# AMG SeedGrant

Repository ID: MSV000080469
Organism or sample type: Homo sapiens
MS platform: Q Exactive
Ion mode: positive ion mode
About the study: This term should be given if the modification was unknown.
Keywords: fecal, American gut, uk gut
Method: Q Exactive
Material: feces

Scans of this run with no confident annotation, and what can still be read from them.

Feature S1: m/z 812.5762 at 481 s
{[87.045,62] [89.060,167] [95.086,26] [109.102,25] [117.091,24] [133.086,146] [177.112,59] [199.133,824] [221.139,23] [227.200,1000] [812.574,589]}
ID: Small ions: 89.060 C4H9O2+, 87.045 C4H7O2+. Formula: undetermined. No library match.

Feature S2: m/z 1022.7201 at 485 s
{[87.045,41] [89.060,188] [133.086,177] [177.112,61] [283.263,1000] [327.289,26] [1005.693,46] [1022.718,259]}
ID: Small ions: 89.060 C4H9O2+. Formula: undetermined. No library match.

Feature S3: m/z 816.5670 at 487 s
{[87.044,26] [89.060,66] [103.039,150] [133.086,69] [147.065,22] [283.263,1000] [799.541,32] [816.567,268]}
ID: Small ions: 103.039 C4H7O3+, 89.060 C4H9O2+. Formula: undetermined. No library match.

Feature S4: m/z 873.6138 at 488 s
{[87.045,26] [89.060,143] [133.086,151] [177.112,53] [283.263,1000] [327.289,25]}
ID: Small ions: 89.060 C4H9O2+. Formula: undetermined. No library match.

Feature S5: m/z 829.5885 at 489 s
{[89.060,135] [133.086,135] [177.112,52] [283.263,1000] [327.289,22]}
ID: Small ions: 89.060 C4H9O2+. Formula: undetermined. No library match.

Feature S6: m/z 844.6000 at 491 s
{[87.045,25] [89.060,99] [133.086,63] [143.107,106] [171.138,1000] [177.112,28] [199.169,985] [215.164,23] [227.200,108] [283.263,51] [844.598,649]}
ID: Small ions: 143.107 C8H15O2+, 89.060 C4H9O2+. Formula: undetermined. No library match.

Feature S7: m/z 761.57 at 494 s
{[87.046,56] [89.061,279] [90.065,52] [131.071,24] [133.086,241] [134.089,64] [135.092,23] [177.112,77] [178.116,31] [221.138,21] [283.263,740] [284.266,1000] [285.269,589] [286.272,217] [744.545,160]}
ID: Formula: undetermined. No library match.

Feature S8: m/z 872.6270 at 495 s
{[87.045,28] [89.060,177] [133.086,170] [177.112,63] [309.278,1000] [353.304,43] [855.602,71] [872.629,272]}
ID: Small ions: 89.060 C4H9O2+. Formula: undetermined. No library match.

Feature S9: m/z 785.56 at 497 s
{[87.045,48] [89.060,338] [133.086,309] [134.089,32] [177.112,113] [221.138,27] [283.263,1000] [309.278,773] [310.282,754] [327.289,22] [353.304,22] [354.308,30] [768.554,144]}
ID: Small ions: 89.060 C4H9O2+. Formula: undetermined. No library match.

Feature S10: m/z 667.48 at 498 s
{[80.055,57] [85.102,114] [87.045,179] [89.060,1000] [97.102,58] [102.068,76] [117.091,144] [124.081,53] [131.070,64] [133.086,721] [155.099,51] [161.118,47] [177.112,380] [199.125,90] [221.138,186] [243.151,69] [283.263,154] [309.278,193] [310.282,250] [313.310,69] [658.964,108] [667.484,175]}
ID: Small ions: 131.070 C6H11O3+, 117.091 C6H13O2+, 97.102 C7H13+, 89.060 C4H9O2+, 87.045 C4H7O2+, 85.102 C6H13+. Formula: undetermined. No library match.

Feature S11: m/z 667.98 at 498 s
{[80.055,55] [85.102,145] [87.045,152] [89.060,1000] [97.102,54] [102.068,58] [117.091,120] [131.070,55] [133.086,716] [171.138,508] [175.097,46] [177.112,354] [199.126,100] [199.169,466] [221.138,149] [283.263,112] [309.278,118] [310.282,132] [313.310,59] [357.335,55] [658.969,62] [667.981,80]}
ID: Small ions: 131.070 C6H11O3+, 117.091 C6H13O2+, 97.102 C7H13+, 89.060 C4H9O2+, 87.045 C4H7O2+, 85.102 C6H13+. Formula: undetermined. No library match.

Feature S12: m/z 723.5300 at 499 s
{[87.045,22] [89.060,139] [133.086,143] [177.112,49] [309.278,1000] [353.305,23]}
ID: Small ions: 89.060 C4H9O2+. Formula: undetermined. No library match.

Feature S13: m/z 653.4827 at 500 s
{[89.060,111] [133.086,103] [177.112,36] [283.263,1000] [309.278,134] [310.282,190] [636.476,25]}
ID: Small ions: 89.060 C4H9O2+. Formula: undetermined. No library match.

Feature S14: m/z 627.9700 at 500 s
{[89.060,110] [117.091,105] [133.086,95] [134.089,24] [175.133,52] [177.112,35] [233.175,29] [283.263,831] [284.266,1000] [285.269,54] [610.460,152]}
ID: Small ions: 117.091 C6H13O2+, 89.060 C4H9O2+. Formula: undetermined. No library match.

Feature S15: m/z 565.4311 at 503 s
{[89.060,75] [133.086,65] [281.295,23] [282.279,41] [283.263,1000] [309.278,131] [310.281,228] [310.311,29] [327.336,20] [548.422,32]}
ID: Small ions: 89.060 C4H9O2+. Formula: undetermined. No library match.

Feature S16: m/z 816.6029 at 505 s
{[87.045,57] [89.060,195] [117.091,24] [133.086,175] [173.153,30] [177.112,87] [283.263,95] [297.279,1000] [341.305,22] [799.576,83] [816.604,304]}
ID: Small ions: 89.060 C4H9O2+, 87.045 C4H7O2+. Formula: undetermined. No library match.

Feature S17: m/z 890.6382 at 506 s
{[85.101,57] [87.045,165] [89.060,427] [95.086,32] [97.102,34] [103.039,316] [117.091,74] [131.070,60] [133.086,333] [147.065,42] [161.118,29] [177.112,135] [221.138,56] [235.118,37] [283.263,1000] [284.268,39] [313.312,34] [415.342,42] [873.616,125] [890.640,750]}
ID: Small ions: 117.091 C6H13O2+, 103.039 C4H7O3+, 89.060 C4H9O2+, 87.045 C4H7O2+, 85.101 C6H13+. Formula: undetermined. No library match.

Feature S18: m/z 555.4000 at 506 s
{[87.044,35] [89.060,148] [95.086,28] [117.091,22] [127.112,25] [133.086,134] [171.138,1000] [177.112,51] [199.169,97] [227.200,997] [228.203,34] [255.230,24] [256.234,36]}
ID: Small ions: 89.060 C4H9O2+. Formula: undetermined. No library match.

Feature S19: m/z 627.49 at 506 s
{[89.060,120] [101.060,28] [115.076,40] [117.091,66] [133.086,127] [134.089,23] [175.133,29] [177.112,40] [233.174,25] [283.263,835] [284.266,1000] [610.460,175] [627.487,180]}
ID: Small ions: 117.091 C6H13O2+, 89.060 C4H9O2+. Formula: undetermined. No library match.

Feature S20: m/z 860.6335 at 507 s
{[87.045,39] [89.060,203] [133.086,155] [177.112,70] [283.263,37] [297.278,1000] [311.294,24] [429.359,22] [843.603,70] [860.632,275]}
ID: Small ions: 89.060 C4H9O2+. Formula: undetermined. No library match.

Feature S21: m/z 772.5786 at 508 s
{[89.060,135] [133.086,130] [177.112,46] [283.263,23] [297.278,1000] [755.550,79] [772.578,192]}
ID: Small ions: 89.060 C4H9O2+. Formula: undetermined. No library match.

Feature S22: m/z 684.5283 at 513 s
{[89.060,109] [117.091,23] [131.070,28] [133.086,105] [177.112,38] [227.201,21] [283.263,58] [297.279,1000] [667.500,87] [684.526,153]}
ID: Small ions: 89.060 C4H9O2+. Formula: undetermined. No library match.
